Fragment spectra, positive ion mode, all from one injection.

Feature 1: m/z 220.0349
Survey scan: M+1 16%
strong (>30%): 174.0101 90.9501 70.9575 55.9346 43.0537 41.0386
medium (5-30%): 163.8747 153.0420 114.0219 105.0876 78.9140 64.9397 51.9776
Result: Likely inorganic or metal-containing ion. This scan alone may not settle the call. Confidence 0.78. It comes off at 25 s. Collision energy 20.

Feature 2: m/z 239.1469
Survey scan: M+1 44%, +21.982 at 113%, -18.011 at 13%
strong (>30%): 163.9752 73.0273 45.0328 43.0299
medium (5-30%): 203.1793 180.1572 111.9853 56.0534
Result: Small ions: 45.0328 C2H5O+. Formula: undetermined. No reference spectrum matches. It comes off at 23 s. Collision energy 20.

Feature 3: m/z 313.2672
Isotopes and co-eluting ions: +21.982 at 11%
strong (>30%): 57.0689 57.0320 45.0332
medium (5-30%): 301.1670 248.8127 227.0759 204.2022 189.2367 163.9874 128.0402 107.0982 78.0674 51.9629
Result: Small ions: 57.0689 C4H9+, 57.0320 C3H5O+, 45.0332 C2H5O+. Formula: undetermined. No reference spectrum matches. It comes off at 22 s. Collision energy 20.

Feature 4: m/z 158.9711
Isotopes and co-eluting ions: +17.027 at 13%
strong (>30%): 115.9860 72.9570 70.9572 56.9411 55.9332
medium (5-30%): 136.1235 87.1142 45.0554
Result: Likely inorganic or metal-containing ion. Confidence 0.65. It comes off at 21 s. Collision energy 20.

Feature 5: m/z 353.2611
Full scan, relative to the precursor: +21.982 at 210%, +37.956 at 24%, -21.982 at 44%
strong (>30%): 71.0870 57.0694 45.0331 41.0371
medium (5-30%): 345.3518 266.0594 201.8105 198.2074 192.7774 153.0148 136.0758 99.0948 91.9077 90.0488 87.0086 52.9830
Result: Small ions: 87.0086 C3H3O3+, 71.0870 C5H11+, 57.0694 C4H9+, 45.0331 C2H5O+, 41.0371 C3H5+. Formula: undetermined. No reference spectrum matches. It comes off at 24 s. Collision energy 20.

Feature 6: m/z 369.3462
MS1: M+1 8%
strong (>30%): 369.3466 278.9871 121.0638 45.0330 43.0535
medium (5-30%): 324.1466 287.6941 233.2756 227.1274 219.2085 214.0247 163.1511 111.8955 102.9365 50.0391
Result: Small ions: 45.0330 C2H5O+, 43.0535 C3H7+. Candidate ion formulas, none certain: C22H45N2O2+ (score 0.29, explains 41%). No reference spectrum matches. It comes off at 22 s. Collision energy 20.

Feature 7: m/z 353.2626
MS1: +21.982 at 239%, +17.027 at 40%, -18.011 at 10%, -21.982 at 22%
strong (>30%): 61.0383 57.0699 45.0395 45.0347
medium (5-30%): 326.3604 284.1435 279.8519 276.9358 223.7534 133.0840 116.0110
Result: Small ions: 57.0699 C4H9+, 45.0347 C2H5O+. Formula: undetermined. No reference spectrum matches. It comes off at 22 s. Collision energy 20.

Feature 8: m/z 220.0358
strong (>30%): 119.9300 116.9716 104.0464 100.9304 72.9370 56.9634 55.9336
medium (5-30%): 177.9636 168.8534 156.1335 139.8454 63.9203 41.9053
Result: Likely inorganic or metal-containing ion. Confidence 0.65. It comes off at 24 s. Collision energy 20.

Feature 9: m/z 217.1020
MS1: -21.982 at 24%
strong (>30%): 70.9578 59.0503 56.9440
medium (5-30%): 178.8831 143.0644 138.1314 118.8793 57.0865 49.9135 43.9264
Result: Likely inorganic or metal-containing ion. This scan alone may not settle the call. Confidence 0.78. It comes off at 23 s. Collision energy 20.

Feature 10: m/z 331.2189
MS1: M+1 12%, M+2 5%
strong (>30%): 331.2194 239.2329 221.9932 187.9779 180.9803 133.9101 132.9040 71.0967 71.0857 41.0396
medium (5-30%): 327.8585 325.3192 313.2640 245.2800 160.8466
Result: Small ions: 71.0857 C5H11+, 41.0396 C3H5+. Formula: undetermined. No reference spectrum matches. It comes off at 25 s. Collision energy 20.

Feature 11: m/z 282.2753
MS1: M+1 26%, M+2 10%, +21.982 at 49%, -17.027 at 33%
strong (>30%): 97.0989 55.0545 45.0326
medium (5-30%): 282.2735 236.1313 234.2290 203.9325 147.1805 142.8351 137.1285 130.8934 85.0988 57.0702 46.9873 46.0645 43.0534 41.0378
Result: Ion formula C18H36NO+; adduct and structure open. This scan alone may not settle the call. Confidence 0.93. It comes off at 24 s. Collision energy 20.
Peak assignments: 97.0989 C7H13+ loss of C11H23NO; 57.0702 C4H9+; 55.0545 C4H7+; 46.0645 C2H8N+; 45.0326 C2H5O+; 43.0534 C3H7+; 41.0378 C3H5+

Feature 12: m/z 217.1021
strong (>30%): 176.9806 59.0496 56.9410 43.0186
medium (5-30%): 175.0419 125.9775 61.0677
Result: Likely inorganic or metal-containing ion. This scan alone may not settle the call. Confidence 0.78. It comes off at 24 s. Collision energy 20.

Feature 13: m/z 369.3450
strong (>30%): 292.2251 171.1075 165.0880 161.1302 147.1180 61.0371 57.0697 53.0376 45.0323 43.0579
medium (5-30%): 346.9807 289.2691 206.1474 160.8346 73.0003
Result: Tentative composition C27H45+. The call may need more than this one scan. Much of the strong signal is not assigned to this ion. It comes off at 24 s. Collision energy 20.

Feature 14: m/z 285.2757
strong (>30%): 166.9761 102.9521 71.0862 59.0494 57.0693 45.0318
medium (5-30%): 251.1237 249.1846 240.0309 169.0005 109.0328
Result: Candidate ion formulas, none certain: C18H37O2+ (score 0.57, explains 54%). The first would be C18H36O2 as [M+H]+. If C18H37O2+: main product ions: 71.0862 C5H11+, 59.0494 C3H7O+, 57.0693 C4H9+, 45.0318 C2H5O+. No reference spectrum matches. It comes off at 24 s. Collision energy 20.

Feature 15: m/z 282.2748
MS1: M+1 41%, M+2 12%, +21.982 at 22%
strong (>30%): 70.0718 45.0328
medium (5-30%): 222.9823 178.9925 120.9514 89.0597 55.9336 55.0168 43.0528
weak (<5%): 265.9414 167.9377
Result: Ion formula C18H36NO+; adduct and structure open. This scan alone may not settle the call. Much of the strong signal is not assigned to this ion. It comes off at 24 s. Collision energy 20.

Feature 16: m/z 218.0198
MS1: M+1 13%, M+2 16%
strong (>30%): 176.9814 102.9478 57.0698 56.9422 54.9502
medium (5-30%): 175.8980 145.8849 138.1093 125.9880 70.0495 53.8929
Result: Likely inorganic or metal-containing ion. Confidence 0.65. It comes off at 22 s. Collision energy 20.

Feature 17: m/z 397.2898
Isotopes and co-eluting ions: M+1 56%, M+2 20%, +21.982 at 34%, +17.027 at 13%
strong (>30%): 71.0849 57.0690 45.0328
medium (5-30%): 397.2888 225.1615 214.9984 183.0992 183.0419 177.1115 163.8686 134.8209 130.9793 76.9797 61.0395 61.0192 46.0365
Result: Small ions: 71.0849 C5H11+, 57.0690 C4H9+, 45.0328 C2H5O+. Formula: undetermined. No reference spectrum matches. It comes off at 21 s. Collision energy 20.

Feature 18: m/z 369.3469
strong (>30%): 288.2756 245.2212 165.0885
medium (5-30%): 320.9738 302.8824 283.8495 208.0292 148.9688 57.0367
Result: Candidate ion formulas, none certain: C22H45N2O2+ (score 0.17, explains 50%). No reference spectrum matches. It comes off at 23 s. Collision energy 20.

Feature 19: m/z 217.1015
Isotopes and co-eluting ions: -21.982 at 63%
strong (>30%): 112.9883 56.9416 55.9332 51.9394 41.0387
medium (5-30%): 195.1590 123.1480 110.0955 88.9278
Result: Likely inorganic or metal-containing ion. This scan alone may not settle the call. Confidence 0.74. It comes off at 21 s. Collision energy 20.

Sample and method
Species: Homo sapiens
Mass spectrometer: Bruker TIMS tof MS
Run details: material: urine; extract: FASP filtrate; chromatography: Reversed phase; Bruker Intensity Solo 1.8 C18-2 (2.1 × 100 mm 1.8 μm 90 Å); factor: Metabolite peak Area; sample source: Urine
Study: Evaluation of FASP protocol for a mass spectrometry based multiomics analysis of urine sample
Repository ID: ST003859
